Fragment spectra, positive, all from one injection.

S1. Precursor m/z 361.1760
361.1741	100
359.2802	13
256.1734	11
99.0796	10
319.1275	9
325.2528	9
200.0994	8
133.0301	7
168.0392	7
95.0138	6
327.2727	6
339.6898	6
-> Ion formula probably C19H25N2O5+. RT = 6.4 min

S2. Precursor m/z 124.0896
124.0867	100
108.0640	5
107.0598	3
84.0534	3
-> C6H10N3+; most likely C6H9N3 as [M+H]+. No structure assigned. RT = 6.6 min

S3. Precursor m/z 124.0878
124.0865	100	precursor
103.8806	2
83.0606	2	C4H7N2+
107.0593	2	C6H7N2+
-> Ion formula probably C6H10N3+. This scan alone may not settle the call. Estimated probability 0.87. RT = 6.7 min

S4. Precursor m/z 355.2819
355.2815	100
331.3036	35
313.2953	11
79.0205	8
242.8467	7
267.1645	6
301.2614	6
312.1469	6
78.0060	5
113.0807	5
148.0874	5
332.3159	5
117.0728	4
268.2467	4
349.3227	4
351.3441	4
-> Ion formula probably C21H39O4+. This scan alone may not settle the call. RT = 6.8 min

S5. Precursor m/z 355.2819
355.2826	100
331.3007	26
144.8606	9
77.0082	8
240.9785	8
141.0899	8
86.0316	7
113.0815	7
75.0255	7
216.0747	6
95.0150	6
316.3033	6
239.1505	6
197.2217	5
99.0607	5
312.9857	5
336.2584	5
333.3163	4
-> Ion formula probably C21H39O4+. This scan alone may not settle the call. RT = 6.8 min

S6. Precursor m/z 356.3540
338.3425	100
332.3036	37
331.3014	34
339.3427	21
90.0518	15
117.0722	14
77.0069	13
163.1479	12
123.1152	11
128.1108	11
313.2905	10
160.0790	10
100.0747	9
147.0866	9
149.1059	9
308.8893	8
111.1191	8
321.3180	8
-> Composition C22H46NO2+; not identified further. This scan alone may not settle the call. Some main peaks are unassigned, so the spectrum may be mixed. RT = 7.1 min

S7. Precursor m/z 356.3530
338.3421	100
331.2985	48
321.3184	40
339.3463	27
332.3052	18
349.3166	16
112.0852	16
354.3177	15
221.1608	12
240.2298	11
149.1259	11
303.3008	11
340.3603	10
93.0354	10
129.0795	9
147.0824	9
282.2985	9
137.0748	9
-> Composition C22H46NO2+; not identified further. RT = 7.1 min

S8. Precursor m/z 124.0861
124.0870	100	precursor
83.0595	14	C4H7N2+
79.0532	3
-> Composition C6H10N3+; not identified further. This scan alone may not settle the call. Estimated probability 0.90. RT = 7.2 min

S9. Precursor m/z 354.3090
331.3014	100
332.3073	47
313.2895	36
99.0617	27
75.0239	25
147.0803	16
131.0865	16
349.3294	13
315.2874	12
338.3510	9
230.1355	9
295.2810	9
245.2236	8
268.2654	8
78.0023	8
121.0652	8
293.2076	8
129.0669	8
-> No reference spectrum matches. No formula scored well. Small ions: 121.0652 C8H9O+. RT = 7.5 min

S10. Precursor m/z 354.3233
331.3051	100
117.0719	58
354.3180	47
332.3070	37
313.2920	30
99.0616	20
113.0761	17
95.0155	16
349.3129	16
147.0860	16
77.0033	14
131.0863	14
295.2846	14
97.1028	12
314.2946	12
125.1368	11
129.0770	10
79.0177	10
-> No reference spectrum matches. No formula scored well. Small ions: 79.0177 C5H3O+. RT = 7.6 min

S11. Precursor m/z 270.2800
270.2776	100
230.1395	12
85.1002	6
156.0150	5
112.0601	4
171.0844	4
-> Composition C17H36NO+; not identified further. This scan alone may not settle the call. RT = 7.6 min

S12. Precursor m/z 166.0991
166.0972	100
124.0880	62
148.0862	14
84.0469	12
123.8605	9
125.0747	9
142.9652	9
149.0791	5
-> C8H12N3O+; most likely C8H11N3O as [M+H]+. No structure assigned. RT = 7.8 min

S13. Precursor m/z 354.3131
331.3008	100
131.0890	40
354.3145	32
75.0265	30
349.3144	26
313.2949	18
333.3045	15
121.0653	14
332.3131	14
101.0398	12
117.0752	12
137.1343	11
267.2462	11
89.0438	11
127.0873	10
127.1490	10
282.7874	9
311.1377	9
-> Ion formula probably C23H41NNa+. This ion alone may not settle the call. Some main peaks are unassigned, so the spectrum may be mixed. RT = 7.8 min

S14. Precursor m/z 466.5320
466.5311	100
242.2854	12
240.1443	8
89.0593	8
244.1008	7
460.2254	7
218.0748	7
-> Ion formula probably C32H68N+. This scan alone may not settle the call. RT = 7.8 min

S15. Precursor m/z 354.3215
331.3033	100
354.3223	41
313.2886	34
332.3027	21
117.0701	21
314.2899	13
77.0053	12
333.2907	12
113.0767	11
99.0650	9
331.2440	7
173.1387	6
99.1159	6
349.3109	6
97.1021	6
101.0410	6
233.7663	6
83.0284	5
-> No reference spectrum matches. No formula scored well. Small ions: 173.1387 C7H17N4O+, 117.0701 C9H9+, 99.1159 C7H15+. RT = 7.9 min

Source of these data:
Source given for the study: Homo sapiens
Mass spectrometer: maXis
Study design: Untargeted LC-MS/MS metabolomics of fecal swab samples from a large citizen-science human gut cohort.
Study: AmericanGut3K dataset
Keywords: Fecal
